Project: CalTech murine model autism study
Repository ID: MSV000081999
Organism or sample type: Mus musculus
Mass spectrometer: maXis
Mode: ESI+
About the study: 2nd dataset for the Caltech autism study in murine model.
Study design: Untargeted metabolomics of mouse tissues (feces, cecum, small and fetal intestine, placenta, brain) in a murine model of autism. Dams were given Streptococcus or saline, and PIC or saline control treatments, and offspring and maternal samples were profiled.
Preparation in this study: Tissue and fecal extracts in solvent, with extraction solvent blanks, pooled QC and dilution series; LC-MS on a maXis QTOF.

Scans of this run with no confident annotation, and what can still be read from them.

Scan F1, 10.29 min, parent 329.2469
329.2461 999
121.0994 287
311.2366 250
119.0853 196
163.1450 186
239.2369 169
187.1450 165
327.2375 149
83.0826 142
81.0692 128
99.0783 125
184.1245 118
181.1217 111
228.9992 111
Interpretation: Ion formula C22H33O2+; adduct and structure open. This scan alone may not settle the call.

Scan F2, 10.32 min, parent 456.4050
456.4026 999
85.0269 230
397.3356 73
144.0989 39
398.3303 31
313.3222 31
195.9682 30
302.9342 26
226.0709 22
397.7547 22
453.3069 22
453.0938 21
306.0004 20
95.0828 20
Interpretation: Ion formula probably C27H54NO4+. Class: Fatty Acyls.
Annotated peaks: 85.0269 C4H5O2+ | 456.4026 C27H54NO4+ (precursor)

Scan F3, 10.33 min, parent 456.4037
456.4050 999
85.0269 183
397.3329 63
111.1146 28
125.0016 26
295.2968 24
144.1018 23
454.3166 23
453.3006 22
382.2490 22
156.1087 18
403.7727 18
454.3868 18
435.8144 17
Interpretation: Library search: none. No formula scored well.

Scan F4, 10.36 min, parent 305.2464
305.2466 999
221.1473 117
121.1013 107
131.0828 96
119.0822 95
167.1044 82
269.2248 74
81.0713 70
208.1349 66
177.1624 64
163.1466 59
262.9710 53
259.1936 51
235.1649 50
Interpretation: Ion formula C20H33O2+; adduct and structure open.

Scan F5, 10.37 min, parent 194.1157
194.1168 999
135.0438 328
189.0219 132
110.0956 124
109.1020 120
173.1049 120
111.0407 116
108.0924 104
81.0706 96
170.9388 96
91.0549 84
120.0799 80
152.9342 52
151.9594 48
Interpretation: Ion formula C11H16NO2+; adduct and structure open. This scan alone may not settle the call.

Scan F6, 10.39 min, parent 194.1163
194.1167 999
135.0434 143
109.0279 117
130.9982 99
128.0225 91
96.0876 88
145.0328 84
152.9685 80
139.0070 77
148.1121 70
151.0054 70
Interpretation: Ion formula probably C11H16NO2+.

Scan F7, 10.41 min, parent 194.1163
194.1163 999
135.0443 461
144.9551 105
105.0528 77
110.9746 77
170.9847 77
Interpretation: Ion formula C11H16NO2+; adduct and structure open. This scan alone may not settle the call.

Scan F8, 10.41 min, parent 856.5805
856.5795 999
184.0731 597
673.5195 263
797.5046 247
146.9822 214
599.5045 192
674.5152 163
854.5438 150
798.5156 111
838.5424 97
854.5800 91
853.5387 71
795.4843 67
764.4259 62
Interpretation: Ion formula probably C48H84NNaO8P+. Class: Glycerophospholipids.
Annotated peaks: 146.9822 C4H4O4P+ | 184.0731 C12H10NO+ | 797.5046 C45H75NaO8P+ | 798.5156 C45H76NaO8P+• | 856.5795 C48H84NNaO8P+ (precursor)

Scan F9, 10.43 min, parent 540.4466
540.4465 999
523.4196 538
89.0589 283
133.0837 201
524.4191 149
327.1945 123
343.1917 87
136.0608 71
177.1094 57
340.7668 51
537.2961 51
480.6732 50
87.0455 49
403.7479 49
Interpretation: Ion formula probably C28H62NO8+.
Annotated peaks: 523.4196 C28H59O8+ | 540.4465 C28H62NO8+ (precursor)
Ranked candidates for C28H58O8 [M+NH4]+: CCCCCCCCCCCCCCOCCOCCOCCOCCOCCOCCOCCO: 38% | none of these: 62%

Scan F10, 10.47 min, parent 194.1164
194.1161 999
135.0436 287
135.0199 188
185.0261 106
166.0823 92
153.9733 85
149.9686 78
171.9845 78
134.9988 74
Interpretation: Ion formula probably C11H16NO2+.

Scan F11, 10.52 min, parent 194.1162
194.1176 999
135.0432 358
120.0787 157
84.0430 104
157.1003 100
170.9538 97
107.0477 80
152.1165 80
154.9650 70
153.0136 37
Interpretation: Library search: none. No formula scored well. Precursor loses C3H9N to 135.0432. By mass alone: 152.1165 C8H14N3+, 84.0430 C4H6NO+. Commonly read as 84.0430 (glutamate or glutamine fragment), though other structures fit.

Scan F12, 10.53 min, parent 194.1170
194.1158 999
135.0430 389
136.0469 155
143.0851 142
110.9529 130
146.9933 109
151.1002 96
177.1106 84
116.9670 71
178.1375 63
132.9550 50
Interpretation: Ion formula probably C11H16NO2+.

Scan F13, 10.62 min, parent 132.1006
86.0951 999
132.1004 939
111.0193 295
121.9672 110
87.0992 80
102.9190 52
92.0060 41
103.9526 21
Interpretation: Ion C6H14NO2+, likely [M+H]+ of C6H13NO2; structure open. This scan alone may not settle the call.
Annotated peaks: 86.0951 C5H12N+ | 132.1004 C6H14NO2+ (precursor)
Ranked candidates for C6H13NO2 [M+H]+: Leucine, CC(C)CC(N)C(=O)O: 46% | Isoleucine, CCC(C)C(N)C(=O)O: 4% | none of these: 50%

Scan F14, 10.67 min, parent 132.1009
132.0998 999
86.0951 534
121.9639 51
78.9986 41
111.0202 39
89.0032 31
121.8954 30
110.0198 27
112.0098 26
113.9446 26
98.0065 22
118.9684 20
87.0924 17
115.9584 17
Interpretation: [M+H]+ of C6H13NO2; a weak lead is Leucine, CC(C)CC(N)C(=O)O or something close to it. This scan alone may not settle the call.
Annotated peaks: 86.0951 C5H12N+ | 132.0998 C6H14NO2+ (precursor)
Ranked candidates for C6H13NO2 [M+H]+: Leucine, CC(C)CC(N)C(=O)O: 51% | Isoleucine, CCC(C)C(N)C(=O)O: 6% | none of these: 43%

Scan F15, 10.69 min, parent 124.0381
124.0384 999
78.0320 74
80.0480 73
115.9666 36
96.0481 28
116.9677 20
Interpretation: Ion formula C6H6NO2+; adduct and structure open. This scan alone may not settle the call.

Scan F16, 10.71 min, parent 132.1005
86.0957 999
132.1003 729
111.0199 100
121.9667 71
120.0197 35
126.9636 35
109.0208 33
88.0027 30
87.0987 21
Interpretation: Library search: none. No formula scored well. Precursor loses CH2O2 to 86.0957. By mass alone: 86.0957 C5H12N+. Commonly read as 86.0957 (leucine or isoleucine immonium), though other structures fit.

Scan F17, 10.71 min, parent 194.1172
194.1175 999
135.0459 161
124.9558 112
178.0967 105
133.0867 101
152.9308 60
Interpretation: Ion C11H16NO2+, likely [M+H]+ of C11H15NO2; structure open.

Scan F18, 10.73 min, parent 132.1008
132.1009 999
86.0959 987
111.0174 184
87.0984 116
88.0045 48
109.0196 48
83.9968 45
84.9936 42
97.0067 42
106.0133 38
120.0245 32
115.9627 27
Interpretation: [M+H]+ of C6H13NO2; a weak lead is Leucine, CC(C)CC(N)C(=O)O or something close to it. This scan alone may not settle the call.
Annotated peaks: 86.0959 C5H12N+ | 132.1009 C6H14NO2+ (precursor)
Ranked candidates for C6H13NO2 [M+H]+: Leucine, CC(C)CC(N)C(=O)O: 57% | Isoleucine, CCC(C)C(N)C(=O)O: 7% | none of these: 36%

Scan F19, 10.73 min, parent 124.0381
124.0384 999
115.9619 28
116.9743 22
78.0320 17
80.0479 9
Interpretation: Ion formula probably C6H6NO2+. This scan alone may not settle the call.

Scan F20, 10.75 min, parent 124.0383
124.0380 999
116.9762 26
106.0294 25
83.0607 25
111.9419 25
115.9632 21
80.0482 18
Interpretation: Ion formula probably C6H6NO2+. This scan alone may not settle the call.

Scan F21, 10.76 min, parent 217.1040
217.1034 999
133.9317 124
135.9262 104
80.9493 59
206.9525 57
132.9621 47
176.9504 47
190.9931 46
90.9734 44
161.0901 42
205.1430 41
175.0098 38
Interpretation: Reads as inorganic or metal-containing ion. This scan alone may not settle the call.

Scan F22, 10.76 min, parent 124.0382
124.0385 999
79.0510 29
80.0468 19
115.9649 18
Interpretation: Ion formula C6H6NO2+; adduct and structure open. This scan alone may not settle the call.

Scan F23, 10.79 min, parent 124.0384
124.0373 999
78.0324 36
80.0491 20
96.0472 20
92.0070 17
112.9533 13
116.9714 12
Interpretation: Ion formula probably C6H6NO2+. This scan alone may not settle the call.

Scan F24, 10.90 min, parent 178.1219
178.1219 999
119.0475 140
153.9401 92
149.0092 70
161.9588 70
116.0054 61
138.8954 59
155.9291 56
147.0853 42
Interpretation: Ion formula probably C11H16NO+.

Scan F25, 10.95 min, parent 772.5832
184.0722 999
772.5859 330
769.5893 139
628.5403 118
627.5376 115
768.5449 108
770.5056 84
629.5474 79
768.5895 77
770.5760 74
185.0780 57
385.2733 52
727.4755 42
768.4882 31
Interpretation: Ion formula probably C43H83NO8P+. Class: Glycerophospholipids. This scan alone may not settle the call.
Annotated peaks: 184.0722 C5H15NO4P+ | 628.5403 C37H75NO4P+ | 629.5474 C41H73O4+ | 772.5859 C43H83NO8P+ (precursor)

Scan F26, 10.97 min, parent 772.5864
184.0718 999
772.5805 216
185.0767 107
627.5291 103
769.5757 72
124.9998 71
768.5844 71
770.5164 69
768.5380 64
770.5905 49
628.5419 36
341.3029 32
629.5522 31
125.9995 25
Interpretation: Ion formula probably C43H83NO8P+.
Annotated peaks: 124.9998 C2H6O4P+ | 184.0718 C5H15NO4P+ | 627.5291 C41H71O4+ | 772.5805 C43H83NO8P+ (precursor)

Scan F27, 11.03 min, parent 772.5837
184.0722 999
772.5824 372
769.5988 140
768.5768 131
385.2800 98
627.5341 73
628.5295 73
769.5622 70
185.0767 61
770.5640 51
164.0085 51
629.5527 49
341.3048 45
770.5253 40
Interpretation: Ion formula probably C43H83NO8P+. Class: Glycerophospholipids.
Annotated peaks: 164.0085 C4H7NO4P+ | 184.0722 C5H15NO4P+ | 772.5824 C43H83NO8P+ (precursor)

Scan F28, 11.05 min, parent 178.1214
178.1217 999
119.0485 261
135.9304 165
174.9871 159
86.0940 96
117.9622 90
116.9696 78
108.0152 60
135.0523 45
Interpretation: Ion formula C11H16NO+; adduct and structure open. This scan alone may not settle the call.

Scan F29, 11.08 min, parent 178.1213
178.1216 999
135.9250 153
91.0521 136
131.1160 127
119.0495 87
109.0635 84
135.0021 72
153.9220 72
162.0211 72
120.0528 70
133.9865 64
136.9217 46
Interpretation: Ion formula C11H16NO+; adduct and structure open. This scan alone may not settle the call.
